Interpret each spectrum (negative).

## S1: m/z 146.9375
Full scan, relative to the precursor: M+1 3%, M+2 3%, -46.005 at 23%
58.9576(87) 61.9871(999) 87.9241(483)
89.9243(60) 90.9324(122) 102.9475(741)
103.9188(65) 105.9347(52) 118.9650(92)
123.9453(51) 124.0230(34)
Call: Reads as inorganic or metal-containing ion. Estimated probability 0.80. tR 83 s. Collision energy 40.

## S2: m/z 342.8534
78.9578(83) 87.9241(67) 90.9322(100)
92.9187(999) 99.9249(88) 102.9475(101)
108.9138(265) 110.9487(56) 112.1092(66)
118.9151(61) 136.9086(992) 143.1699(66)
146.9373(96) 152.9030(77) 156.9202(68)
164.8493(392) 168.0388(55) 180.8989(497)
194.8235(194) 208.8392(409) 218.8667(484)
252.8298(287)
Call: Reads as inorganic or metal-containing ion. Estimated probability 0.80. The spectrum may be mixed. tR 83 s. Collision energy 40.

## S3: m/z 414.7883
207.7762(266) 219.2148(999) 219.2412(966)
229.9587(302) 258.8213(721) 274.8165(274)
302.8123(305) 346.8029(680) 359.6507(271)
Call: Reads as inorganic or metal-containing ion. Estimated probability 0.65. tR 83 s. Collision energy 40.

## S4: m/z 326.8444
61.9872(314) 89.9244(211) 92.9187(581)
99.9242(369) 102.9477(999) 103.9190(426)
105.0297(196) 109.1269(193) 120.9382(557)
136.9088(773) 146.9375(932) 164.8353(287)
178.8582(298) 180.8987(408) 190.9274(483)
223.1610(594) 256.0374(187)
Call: Reads as inorganic or metal-containing ion. Estimated probability 0.80. The spectrum may be mixed. tR 84 s. Collision energy 40.

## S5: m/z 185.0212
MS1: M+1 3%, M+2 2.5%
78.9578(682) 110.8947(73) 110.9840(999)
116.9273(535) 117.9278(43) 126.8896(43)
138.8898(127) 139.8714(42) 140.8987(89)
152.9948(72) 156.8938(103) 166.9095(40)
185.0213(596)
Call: Ion formula C4H10O6P-; adduct and structure open. Likely class: Organic phosphoric acids and derivatives. A better scan would help confirm this. Estimated probability 0.98. tR 84 s. Collision energy 40.
Fragment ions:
- m/z 185.0213 C4H10O6P- precursor
- m/z 152.9948 C3H6O5P- (CH4O lost)
- m/z 110.9840 CH4O4P- (C3H6O2 lost)
- m/z 78.9578 O3P-

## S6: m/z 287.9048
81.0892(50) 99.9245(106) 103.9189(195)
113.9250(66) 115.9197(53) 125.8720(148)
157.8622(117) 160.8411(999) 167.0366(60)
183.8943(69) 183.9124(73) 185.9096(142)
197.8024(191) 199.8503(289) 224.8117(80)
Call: Reads as inorganic or metal-containing ion. Estimated probability 0.80. The spectrum may be mixed. tR 85 s. Collision energy 40.

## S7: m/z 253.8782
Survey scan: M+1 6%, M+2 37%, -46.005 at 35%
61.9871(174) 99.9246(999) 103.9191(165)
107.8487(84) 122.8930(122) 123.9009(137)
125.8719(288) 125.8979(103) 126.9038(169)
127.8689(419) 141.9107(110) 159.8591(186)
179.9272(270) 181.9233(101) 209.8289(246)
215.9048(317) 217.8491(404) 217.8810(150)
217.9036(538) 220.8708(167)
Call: Reads as inorganic or metal-containing ion. Estimated probability 0.80. tR 85 s. Collision energy 40.

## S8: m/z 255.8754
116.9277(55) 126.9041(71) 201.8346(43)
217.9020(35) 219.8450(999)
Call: Reads as inorganic or metal-containing ion. Estimated probability 0.80. The spectrum may be mixed. tR 85 s. Collision energy 40.

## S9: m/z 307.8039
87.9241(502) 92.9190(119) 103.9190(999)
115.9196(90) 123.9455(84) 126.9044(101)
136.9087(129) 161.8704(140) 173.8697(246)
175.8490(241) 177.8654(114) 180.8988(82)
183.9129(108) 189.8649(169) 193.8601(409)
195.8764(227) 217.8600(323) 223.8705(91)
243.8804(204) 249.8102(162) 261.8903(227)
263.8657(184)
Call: Reads as inorganic or metal-containing ion. Estimated probability 0.80. The spectrum may be mixed. tR 85 s. Collision energy 40.

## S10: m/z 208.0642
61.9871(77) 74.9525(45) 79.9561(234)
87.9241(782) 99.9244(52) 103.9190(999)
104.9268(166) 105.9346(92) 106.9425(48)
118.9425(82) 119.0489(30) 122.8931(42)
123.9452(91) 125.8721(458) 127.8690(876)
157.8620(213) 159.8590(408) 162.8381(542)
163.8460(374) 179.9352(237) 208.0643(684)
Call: Ion formula probably C7H14NO4S-. Much of the strong signal is not assigned to this ion. The spectrum may be mixed. tR 85 s. Collision energy 40.

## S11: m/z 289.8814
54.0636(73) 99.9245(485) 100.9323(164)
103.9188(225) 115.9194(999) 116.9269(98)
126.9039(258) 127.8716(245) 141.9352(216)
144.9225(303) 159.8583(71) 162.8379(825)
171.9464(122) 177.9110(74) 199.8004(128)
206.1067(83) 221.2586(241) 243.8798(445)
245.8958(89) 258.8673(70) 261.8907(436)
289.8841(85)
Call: Reads as inorganic or metal-containing ion. Estimated probability 0.80. The spectrum may be mixed. tR 86 s. Collision energy 40.

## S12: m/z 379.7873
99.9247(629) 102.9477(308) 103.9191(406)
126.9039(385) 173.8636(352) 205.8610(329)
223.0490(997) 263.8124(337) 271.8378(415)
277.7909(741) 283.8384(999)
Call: Reads as inorganic or metal-containing ion. Estimated probability 0.65. The spectrum may be mixed. tR 86 s. Collision energy 40.

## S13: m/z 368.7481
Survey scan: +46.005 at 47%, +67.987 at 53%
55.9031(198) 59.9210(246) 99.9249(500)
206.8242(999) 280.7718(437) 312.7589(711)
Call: Reads as inorganic or metal-containing ion. Estimated probability 0.80. tR 86 s. Collision energy 40.

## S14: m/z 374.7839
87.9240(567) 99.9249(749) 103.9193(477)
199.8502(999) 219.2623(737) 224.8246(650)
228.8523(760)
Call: Reads as inorganic or metal-containing ion. Estimated probability 0.80. The spectrum may be mixed. tR 86 s. Collision energy 40.

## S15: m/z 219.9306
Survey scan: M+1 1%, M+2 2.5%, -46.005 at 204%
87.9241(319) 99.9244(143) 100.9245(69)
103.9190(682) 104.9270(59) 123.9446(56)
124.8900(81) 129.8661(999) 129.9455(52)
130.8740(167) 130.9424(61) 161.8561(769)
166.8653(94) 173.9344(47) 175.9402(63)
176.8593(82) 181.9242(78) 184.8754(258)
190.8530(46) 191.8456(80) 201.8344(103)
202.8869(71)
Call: Reads as inorganic or metal-containing ion. Estimated probability 0.80. tR 87 s. Collision energy 40.

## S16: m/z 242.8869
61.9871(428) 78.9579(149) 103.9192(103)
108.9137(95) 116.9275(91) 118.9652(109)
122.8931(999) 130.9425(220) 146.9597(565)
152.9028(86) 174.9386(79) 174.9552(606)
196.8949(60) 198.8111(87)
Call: Reads as inorganic or metal-containing ion. Estimated probability 0.80. The spectrum may be mixed. tR 87 s. Collision energy 40.

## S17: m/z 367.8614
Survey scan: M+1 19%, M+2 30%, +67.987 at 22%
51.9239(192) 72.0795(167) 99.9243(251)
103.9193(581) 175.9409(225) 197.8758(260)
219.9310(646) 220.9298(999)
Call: Reads as inorganic or metal-containing ion. Estimated probability 0.65. tR 87 s. Collision energy 40.

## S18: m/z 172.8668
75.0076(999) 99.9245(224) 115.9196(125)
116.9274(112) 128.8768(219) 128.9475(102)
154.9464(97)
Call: Reads as inorganic or metal-containing ion. Estimated probability 0.80. The spectrum may be mixed. tR 88 s. Collision energy 40.

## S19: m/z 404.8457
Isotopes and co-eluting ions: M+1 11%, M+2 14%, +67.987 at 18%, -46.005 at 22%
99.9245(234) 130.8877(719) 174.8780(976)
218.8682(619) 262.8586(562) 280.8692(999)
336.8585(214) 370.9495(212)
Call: Reads as inorganic or metal-containing ion. Estimated probability 0.80. tR 88 s. Collision energy 40.

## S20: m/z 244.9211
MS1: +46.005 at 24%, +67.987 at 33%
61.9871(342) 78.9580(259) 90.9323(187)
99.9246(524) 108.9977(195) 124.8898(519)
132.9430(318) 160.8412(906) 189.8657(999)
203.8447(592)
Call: Reads as inorganic or metal-containing ion. Estimated probability 0.80. tR 90 s. Collision energy 40.

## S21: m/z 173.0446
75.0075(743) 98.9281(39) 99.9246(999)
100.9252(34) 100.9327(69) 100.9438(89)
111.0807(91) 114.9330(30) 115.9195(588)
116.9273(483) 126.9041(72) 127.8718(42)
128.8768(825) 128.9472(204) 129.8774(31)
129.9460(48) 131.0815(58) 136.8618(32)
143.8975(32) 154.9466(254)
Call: Unknown. The spectrum may be mixed. tR 91 s. Collision energy 40.

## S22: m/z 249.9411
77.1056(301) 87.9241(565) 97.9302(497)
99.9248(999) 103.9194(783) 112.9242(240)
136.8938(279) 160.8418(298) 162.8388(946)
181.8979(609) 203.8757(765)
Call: Reads as inorganic or metal-containing ion. Estimated probability 0.80. The spectrum may be mixed. tR 91 s. Collision energy 40.

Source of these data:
Source: Edwardsiella tarda
Acquired on: Agilent 6470A
Preparation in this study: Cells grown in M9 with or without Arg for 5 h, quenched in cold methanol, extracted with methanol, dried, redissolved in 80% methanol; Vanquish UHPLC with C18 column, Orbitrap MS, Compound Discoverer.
Sample: medium: M9 minimal medium; strain: ATCC 15947; treatment: exogenous L-arginine; time: 5 h; material: Bacterial cells
Title: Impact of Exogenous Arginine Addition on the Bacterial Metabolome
